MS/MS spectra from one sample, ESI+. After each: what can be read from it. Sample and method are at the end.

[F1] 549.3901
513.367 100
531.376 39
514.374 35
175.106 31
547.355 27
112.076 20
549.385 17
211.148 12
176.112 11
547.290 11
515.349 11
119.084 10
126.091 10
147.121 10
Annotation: C31H53N2O6+; most likely C31H52N2O6 as [M+H]+. No structure assigned. Likely class: Steroids and steroid derivatives. Observed at 211 s.
Peak formulas, by exact mass: 119.084 C9H11+; 126.091 C7H12NO+; 211.148 C16H19+; 513.367 C31H49N2O4+ (2 H2O lost); 514.374 C31H50N2O4+•; 531.376 C31H51N2O5+ (H2O lost); 549.385 C31H53N2O6+ (precursor)
Candidates for C31H52N2O6 [M+H]+, with the chance of each: CC(=O)NC(CCCNC(=O)CCC(C)C1CCC2C3CCC4CC(O)CCC4(C)C3CC(O)C12C)C(=O)O: 22%; CC(=O)NC(CCCNC(=O)CCC(C)C1CCC2C3C(O)CC4CC(O)CCC4(C)C3CCC12C)C(=O)O: 18%; CC(=O)NC(CCCNC(=O)CCC(C)C1CCC2C3CC(O)C4CC(O)CCC4(C)C3CCC12C)C(=O)O: 15%; not listed: 45%

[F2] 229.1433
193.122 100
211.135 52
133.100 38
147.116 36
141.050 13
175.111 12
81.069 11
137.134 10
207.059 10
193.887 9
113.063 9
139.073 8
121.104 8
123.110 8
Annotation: Tentative composition C12H21O4+. This scan alone may not settle the call. Observed at 212 s.
Peak formulas, by exact mass: 81.069 C6H9+ (C6H12O4 lost); 133.100 C10H13+ (C2H8O4 lost); 147.116 C11H15+ (CH6O4 lost); 175.111 C12H15O+ (3 H2O lost); 193.122 C12H17O2+ (2 H2O lost)

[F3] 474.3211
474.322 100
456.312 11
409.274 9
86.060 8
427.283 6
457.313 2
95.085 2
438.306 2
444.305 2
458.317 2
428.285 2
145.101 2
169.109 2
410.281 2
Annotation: Low-mass fragments fit 145.101 C11H13+, 95.085 C7H11+, 86.060 C4H8NO+. No formula scored well. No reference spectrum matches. Observed at 214 s.

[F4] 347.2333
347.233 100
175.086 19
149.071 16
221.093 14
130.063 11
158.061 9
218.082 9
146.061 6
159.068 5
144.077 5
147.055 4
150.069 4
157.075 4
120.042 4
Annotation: Ion formula C20H31N2O3+; adduct and structure open. This scan alone may not settle the call. Observed at 214 s.

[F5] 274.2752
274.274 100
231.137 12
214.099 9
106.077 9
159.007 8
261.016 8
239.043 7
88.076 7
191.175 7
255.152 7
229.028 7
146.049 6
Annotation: Tentative composition C16H36NO2+. This scan alone may not settle the call. Observed at 215 s.

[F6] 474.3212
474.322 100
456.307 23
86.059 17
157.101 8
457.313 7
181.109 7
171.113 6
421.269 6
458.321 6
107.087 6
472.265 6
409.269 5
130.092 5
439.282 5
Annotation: Tentative composition C28H44NO5+. Observed at 215 s.

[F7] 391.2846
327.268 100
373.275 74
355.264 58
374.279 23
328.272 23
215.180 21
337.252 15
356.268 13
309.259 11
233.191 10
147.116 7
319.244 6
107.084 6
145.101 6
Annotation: Tentatively 12-Ketolithocholic acid, CC(CCC(=O)O)C1CCC2C3CCC4CC(O)CCC4(C)C3CC(=O)C12C (C24H38O4, [M+H]+). Observed at 219 s.

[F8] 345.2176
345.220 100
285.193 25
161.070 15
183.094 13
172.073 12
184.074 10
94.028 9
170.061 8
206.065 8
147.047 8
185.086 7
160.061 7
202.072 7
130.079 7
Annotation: No formula scored well. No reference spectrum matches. Observed at 219 s.

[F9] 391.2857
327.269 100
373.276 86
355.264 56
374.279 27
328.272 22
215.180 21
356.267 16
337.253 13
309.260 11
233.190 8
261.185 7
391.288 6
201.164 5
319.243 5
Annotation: Ion formula C24H39O4+; adduct and structure open. This scan alone may not settle the call. Observed at 220 s.

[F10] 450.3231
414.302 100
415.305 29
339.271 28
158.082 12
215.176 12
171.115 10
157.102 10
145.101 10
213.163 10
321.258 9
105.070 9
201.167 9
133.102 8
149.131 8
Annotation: Ion formula C26H44NO5+; adduct and structure open. Observed at 220 s.

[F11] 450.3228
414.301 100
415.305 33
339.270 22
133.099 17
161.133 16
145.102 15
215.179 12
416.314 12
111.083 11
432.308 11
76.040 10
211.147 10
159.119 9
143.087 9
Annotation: Ion formula C26H44NO5+; adduct and structure open. Observed at 221 s.

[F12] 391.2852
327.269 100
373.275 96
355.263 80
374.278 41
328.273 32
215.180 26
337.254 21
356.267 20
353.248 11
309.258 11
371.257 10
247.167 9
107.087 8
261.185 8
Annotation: Ion formula C24H39O4+; adduct and structure open. This scan alone may not settle the call. Observed at 222 s.

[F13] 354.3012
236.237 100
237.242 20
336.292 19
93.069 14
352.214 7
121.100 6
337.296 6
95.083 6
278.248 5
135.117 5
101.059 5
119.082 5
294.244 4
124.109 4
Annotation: C21H40NO3+; most likely C21H39NO3 as [M+H]+. No structure assigned. This scan alone may not settle the call. Observed at 222 s.
Peak formulas, by exact mass: 93.069 C7H9+; 101.059 C5H9O2+; 121.100 C9H13+; 135.117 C10H15+; 236.237 C16H30N+ (C5H10O3 lost); 278.248 C18H32NO+ (C3H8O2 lost)

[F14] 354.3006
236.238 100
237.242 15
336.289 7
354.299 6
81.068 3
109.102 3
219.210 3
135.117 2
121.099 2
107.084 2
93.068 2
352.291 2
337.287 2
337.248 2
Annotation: Ion formula C21H40NO3+; adduct and structure open. This scan alone may not settle the call. Observed at 223 s.

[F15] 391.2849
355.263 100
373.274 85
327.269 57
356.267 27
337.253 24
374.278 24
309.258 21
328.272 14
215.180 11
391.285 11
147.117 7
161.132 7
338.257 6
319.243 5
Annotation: Tentatively 12-Ketolithocholic acid, CC(CCC(=O)O)C1CCC2C3CCC4CC(O)CCC4(C)C3CC(=O)C12C (C24H38O4, [M+H]+). Likely class: Steroids and steroid derivatives. Observed at 224 s.
Peak formulas, by exact mass: 147.117 C11H15+; 161.132 C12H17+; 337.253 C24H33O+ (3 H2O lost); 355.263 C24H35O2+ (2 H2O lost); 373.274 C24H37O3+ (H2O lost); 391.285 C24H39O4+ (precursor)
Candidates for C24H38O4 [M+H]+, with the chance of each: 12-Ketolithocholic acid, CC(CCC(=O)O)C1CCC2C3CCC4CC(O)CCC4(C)C3CC(=O)C12C: 59%; CC(CCC(=O)O)C1CCC2C3CCC4CCCCC4(C)C3C(=O)C(O)C12C: 7%; 3beta-Hydroxy-11-oxo-5beta-cholan-24-oic Acid, CC(CCC(=O)O)C1CCC2C3CCC4CC(O)CCC4(C)C3C(=O)CC12C: 4%; 3a,7k-chenodeoxy-cholic-acid, CC(CCC(=O)O)C1CCC2C3C(=O)CC4CC(O)CCC4(C)C3CCC12C: 4%; 7beta-Hydroxy-12-oxo-5beta-cholan-24-oic Acid, CC(CCC(=O)O)C1CCC2C3C(O)CC4CCCCC4(C)C3CC(=O)C12C: 4%; not listed: 22%

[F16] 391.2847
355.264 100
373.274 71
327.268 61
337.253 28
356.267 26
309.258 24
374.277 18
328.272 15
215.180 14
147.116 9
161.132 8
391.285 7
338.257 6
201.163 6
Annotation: Tentatively 12-Ketolithocholic acid, CC(CCC(=O)O)C1CCC2C3CCC4CC(O)CCC4(C)C3CC(=O)C12C (C24H38O4, [M+H]+). Likely class: Steroids and steroid derivatives. Observed at 225 s.
Peak formulas, by exact mass: 147.116 C11H15+; 161.132 C12H17+; 201.163 C15H21+ (C9H18O4 lost); 309.258 C23H33+ (CH6O4 lost); 327.268 C23H35O+ (CH2O2 + H2O lost); 337.253 C24H33O+ (3 H2O lost); 373.274 C24H37O3+ (H2O lost); 391.285 C24H39O4+ (precursor)
Candidates for C24H38O4 [M+H]+, with the chance of each: 12-Ketolithocholic acid, CC(CCC(=O)O)C1CCC2C3CCC4CC(O)CCC4(C)C3CC(=O)C12C: 59%; CC(CCC(=O)O)C1CCC2C3CCC4CCCCC4(C)C3C(=O)C(O)C12C: 7%; 3beta-Hydroxy-11-oxo-5beta-cholan-24-oic Acid, CC(CCC(=O)O)C1CCC2C3CCC4CC(O)CCC4(C)C3C(=O)CC12C: 4%; 3a,7k-chenodeoxy-cholic-acid, CC(CCC(=O)O)C1CCC2C3C(=O)CC4CC(O)CCC4(C)C3CCC12C: 4%; 7beta-Hydroxy-12-oxo-5beta-cholan-24-oic Acid, CC(CCC(=O)O)C1CCC2C3C(O)CC4CCCCC4(C)C3CC(=O)C12C: 4%; not listed: 22%

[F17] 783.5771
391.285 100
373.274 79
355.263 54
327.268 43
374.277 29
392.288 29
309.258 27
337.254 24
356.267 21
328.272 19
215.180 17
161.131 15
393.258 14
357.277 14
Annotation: Tentative composition C48H79O8+. This scan alone may not settle the call. Observed at 225 s.

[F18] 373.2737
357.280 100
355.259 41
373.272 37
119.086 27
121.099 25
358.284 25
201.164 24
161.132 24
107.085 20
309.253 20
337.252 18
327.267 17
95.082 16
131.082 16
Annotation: Ion formula C24H37O3+; adduct and structure open. Observed at 226 s.

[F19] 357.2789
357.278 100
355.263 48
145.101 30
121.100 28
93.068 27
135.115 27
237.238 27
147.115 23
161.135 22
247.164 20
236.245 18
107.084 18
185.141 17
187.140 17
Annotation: Ion formula C24H37O2+; adduct and structure open. Some main peaks are unassigned, so the spectrum may be mixed. Observed at 226 s.

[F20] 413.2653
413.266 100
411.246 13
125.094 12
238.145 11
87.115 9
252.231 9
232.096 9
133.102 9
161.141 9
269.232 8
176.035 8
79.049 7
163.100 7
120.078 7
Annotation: Tentative composition C24H38NaO4+. This scan alone may not settle the call. Observed at 227 s.

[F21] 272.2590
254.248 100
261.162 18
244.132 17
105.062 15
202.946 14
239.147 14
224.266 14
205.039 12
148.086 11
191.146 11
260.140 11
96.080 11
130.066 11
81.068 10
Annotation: Tentative composition C16H34NO2+. Some main peaks are unassigned, so the spectrum may be mixed. Observed at 229 s.

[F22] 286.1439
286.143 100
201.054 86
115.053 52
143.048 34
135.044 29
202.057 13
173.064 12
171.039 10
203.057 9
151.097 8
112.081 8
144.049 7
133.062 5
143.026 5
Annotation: Ion formula C17H20NO3+; adduct and structure open. Likely class: Benzodioxoles. This scan alone may not settle the call. Observed at 231 s.
Peak formulas, by exact mass: 115.053 C9H7+ (C8H13NO3 lost); 135.044 C8H7O2+ (C9H13NO lost); 143.048 C10H7O+ (C7H13NO2 lost); 201.054 C12H9O3+ (C5H11N lost); 286.143 C17H20NO3+ (precursor)

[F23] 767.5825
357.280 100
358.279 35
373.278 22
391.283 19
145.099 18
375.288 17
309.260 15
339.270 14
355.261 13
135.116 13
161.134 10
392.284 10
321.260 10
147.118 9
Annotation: Tentative composition C48H79O7+. This scan alone may not settle the call. Observed at 233 s.

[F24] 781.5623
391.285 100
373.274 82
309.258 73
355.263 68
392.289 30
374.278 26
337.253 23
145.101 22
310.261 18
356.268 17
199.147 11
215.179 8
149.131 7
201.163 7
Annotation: Ion formula C48H77O8+; adduct and structure open. Observed at 236 s.

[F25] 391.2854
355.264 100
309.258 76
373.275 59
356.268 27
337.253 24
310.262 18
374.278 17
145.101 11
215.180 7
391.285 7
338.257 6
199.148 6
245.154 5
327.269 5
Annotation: Ion formula C24H39O4+; adduct and structure open. This scan alone may not settle the call. Observed at 237 s.

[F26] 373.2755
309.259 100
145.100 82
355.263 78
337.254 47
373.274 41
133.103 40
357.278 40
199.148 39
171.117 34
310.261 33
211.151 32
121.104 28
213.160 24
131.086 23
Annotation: Ion formula C24H37O3+; adduct and structure open. This scan alone may not settle the call. Observed at 237 s.

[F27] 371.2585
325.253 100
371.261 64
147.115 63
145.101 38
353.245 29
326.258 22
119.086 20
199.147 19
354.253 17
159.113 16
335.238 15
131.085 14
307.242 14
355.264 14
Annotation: Precursor loses CH2O2 to 325.253, CH2O2 + H2O to 307.242. Low-mass fragments fit 145.101 C11H13+, 131.085 C10H11+. No formula scored well. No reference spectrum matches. Observed at 239 s.

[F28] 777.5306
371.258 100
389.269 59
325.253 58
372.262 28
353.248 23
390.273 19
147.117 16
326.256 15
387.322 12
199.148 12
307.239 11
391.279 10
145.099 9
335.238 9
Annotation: Tentative composition C48H73O8+. Another ion of the same compound would help confirm this. Observed at 240 s.

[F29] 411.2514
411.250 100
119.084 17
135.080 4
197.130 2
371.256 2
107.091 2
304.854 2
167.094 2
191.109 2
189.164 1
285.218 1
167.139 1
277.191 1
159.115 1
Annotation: C24H36NaO4+; most likely C24H36O4 as [M+Na]+. No structure assigned. Likely class: Steroids and steroid derivatives. Another ion of the same compound would help confirm this. Observed at 240 s.
Peak formulas, by exact mass: 119.084 C9H11+; 135.080 C9H11O+; 167.139 C9H20NaO+; 189.164 C14H21+; 285.218 C18H30NaO+ (C6H6O3 lost)

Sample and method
Species: Homo sapiens
Instrument: maXis
Sample: clinical group: liver cirrhosis; method: reverse phase C18, ESI positive, maXis II; material: feces; extract: methanol-water (1:1)
Project: twin study
